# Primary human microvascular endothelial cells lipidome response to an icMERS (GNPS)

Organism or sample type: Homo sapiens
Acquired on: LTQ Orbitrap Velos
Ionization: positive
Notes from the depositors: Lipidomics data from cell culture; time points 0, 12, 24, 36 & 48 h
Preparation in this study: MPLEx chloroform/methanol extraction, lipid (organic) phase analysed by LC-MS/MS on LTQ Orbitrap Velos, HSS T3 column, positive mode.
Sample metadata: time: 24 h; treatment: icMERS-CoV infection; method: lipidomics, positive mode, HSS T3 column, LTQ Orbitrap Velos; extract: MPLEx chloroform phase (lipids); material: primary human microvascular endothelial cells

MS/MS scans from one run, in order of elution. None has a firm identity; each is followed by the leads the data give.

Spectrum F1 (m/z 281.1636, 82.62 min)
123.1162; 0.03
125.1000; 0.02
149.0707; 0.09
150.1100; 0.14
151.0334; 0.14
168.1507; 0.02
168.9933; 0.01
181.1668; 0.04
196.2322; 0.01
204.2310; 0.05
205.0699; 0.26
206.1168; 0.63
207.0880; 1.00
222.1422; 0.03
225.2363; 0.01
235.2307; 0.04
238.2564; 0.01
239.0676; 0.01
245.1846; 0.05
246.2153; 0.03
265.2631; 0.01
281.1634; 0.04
Ion formula probably C18H21N2O+. A better scan would help confirm this. Much of the strong signal is not assigned to this ion.

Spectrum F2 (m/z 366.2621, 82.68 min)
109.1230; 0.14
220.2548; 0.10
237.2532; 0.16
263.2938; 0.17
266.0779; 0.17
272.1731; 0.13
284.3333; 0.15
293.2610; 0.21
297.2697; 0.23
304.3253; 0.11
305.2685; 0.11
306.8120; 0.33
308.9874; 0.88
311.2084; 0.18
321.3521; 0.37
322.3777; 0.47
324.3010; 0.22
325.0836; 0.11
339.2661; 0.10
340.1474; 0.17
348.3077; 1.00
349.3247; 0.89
Ion formula probably C21H36NO4+. Much of the strong signal is not assigned to this ion.

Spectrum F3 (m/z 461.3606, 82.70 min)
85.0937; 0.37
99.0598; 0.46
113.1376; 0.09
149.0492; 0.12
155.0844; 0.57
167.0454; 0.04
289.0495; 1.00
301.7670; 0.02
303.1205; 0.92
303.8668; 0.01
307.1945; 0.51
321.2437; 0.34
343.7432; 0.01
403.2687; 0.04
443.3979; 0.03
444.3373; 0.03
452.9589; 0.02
Ion formula probably C29H49O4+. This ion alone may not settle the call. Much of the strong signal is not assigned to this ion.

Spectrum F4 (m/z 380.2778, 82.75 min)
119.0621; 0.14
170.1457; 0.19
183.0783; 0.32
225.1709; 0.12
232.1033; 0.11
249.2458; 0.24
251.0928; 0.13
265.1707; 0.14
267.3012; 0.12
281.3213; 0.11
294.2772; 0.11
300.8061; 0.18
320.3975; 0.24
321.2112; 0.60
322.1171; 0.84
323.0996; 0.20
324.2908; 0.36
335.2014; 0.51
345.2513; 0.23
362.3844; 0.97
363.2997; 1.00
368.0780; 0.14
Ion formula probably C22H38NO4+. Much of the strong signal is not assigned to this ion.

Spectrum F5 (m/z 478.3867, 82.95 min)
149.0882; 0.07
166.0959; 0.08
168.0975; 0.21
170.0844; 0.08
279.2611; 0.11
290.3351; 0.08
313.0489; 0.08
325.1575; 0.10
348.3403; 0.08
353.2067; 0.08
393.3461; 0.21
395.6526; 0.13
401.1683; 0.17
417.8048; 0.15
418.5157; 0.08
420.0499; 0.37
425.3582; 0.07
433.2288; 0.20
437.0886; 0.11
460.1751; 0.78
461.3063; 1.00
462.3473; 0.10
Ion formula probably C29H52NO4+. A better scan would help confirm this.

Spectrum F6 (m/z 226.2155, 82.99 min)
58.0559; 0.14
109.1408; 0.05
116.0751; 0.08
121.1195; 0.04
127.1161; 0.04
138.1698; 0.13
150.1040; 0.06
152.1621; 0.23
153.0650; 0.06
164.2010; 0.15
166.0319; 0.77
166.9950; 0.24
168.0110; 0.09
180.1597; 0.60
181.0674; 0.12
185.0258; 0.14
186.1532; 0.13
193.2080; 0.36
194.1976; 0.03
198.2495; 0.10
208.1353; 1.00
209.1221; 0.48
Ion formula probably C14H28NO+. This ion alone may not settle the call. Much of the strong signal is not assigned to this ion.

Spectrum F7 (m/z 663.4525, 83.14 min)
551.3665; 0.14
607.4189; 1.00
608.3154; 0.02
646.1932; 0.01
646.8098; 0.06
The ion is C42H64O4P+. A better scan would help confirm this. Much of the strong signal is not assigned to this ion.

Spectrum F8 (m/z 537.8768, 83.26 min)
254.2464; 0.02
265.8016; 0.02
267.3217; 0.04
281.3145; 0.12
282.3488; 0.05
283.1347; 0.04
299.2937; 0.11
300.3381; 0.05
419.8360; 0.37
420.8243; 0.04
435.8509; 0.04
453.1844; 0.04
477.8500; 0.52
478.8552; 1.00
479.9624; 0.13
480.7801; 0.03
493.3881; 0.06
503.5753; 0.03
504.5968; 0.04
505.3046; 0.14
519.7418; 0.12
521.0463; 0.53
Reads as inorganic or metal-containing ion. A better scan would help confirm this.

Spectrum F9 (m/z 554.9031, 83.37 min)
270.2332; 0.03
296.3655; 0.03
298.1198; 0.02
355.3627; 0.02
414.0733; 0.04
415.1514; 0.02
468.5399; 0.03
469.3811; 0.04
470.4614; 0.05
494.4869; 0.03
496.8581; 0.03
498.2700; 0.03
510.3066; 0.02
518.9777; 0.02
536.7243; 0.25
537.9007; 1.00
Reads as inorganic or metal-containing ion. A better scan would help confirm this.

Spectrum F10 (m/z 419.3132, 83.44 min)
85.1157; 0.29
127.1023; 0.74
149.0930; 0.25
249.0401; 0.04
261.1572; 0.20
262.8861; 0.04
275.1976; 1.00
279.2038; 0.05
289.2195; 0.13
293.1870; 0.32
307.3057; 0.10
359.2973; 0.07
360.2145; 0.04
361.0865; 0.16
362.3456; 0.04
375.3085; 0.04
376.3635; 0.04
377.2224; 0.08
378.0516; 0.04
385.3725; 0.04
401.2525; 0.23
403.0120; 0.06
Ion formula probably C26H43O4+. A better scan would help confirm this. Much of the strong signal is not assigned to this ion.

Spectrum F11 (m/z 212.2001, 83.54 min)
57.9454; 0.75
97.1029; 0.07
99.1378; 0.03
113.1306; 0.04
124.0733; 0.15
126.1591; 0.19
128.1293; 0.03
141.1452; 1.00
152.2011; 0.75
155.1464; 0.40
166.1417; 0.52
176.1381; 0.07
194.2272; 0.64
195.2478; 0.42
Ion formula probably C13H26NO+. Much of the strong signal is not assigned to this ion.

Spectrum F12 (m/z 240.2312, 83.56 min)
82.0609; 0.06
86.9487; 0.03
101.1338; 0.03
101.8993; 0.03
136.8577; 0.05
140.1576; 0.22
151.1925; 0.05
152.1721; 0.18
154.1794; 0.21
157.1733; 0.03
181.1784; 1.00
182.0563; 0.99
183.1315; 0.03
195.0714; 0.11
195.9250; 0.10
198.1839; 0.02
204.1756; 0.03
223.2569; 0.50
Ion formula probably C15H30NO+. A better scan would help confirm this. Much of the strong signal is not assigned to this ion.

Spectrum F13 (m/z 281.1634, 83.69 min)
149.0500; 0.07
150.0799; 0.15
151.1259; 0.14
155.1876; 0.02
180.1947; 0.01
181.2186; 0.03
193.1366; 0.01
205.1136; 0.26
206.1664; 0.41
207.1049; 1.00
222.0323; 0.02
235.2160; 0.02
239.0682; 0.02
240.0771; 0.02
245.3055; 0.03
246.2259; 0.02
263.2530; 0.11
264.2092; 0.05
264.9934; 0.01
Ion formula probably C18H21N2O+. A better scan would help confirm this.

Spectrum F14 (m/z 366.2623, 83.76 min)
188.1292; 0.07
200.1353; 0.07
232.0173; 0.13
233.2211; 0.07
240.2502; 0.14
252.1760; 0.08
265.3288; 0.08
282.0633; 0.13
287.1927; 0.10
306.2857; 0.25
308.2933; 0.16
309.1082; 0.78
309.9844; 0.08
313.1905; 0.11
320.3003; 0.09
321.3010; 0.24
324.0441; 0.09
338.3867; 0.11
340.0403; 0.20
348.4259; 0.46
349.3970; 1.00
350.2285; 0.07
Ion formula probably C21H36NO4+. Much of the strong signal is not assigned to this ion.

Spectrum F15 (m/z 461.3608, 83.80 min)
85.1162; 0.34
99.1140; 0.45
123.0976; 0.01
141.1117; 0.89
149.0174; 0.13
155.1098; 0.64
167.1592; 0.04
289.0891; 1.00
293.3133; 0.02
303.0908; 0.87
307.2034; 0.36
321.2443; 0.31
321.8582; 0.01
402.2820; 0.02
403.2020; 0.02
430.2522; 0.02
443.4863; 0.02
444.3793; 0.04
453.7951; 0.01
Ion formula probably C29H49O4+. This ion alone may not settle the call. Much of the strong signal is not assigned to this ion.

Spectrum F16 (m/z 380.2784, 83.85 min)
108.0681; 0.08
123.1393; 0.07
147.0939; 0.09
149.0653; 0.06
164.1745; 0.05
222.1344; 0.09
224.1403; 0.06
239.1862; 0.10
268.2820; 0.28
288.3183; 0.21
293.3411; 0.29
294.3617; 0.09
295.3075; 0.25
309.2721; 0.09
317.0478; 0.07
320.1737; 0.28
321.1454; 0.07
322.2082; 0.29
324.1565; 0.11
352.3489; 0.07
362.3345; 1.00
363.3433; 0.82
Ion formula probably C22H38NO4+. A better scan would help confirm this. Much of the strong signal is not assigned to this ion.

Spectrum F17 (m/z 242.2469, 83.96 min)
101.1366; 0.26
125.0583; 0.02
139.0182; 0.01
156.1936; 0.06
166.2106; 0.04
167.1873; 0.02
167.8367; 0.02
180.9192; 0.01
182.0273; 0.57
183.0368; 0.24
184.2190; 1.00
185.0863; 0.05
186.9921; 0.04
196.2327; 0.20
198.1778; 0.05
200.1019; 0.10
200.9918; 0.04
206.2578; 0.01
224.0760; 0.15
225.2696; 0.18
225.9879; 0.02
Ion formula probably C15H32NO+. Much of the strong signal is not assigned to this ion.

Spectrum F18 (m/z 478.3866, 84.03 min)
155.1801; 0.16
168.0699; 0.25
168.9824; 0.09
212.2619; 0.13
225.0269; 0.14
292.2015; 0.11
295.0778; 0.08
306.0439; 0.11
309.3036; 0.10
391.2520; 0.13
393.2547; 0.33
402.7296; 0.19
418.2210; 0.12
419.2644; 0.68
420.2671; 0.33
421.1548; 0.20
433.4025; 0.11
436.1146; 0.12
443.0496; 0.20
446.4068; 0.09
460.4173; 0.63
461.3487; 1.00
Ion formula probably C29H52NO4+.

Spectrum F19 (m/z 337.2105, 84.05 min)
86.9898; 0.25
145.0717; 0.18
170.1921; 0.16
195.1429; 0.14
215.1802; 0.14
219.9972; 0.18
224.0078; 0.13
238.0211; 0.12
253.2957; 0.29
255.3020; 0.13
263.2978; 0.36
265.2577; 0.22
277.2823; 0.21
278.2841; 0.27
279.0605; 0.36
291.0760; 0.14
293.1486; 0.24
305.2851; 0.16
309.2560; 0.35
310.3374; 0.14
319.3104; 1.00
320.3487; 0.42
Ion formula probably C18H29N2O4+. Much of the strong signal is not assigned to this ion.

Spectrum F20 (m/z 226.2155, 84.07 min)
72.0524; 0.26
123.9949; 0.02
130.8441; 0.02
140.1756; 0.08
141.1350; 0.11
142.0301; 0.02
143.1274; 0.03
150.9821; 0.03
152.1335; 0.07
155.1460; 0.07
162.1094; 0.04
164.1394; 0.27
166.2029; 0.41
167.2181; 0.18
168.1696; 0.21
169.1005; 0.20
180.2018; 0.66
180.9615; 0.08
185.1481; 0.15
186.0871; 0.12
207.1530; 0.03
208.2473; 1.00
Ion formula probably C14H28NO+. This ion alone may not settle the call. Much of the strong signal is not assigned to this ion.

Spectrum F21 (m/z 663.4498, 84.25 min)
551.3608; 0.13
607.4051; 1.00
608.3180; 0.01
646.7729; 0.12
The ion is C42H64O4P+. A better scan would help confirm this.

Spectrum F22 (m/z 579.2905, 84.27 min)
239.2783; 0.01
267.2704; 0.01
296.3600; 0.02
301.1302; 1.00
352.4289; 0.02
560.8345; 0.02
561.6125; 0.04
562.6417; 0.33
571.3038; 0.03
Ion formula probably C32H44NaO8+. A better scan would help confirm this.
